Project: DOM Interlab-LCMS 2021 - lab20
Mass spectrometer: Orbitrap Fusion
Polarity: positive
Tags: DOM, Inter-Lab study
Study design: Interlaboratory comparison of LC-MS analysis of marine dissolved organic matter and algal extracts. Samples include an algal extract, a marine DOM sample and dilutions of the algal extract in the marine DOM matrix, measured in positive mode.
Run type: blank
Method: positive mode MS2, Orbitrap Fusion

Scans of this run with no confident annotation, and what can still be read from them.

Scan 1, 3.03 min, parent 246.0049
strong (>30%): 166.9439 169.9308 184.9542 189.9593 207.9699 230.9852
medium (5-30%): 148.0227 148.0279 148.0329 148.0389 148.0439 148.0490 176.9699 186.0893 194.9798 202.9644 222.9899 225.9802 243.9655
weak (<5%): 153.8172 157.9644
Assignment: Reads as inorganic or metal-containing ion. Confidence 0.65.

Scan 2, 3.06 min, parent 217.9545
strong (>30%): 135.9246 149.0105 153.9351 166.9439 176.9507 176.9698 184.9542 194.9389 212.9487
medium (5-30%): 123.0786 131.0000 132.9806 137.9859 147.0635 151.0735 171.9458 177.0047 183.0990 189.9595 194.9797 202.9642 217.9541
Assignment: Reads as inorganic or metal-containing ion. Confidence 0.80.

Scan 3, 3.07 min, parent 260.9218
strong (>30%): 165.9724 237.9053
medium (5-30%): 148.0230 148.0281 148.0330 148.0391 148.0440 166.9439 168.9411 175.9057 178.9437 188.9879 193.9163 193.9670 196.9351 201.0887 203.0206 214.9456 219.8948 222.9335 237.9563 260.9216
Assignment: Reads as inorganic or metal-containing ion. Confidence 0.80.
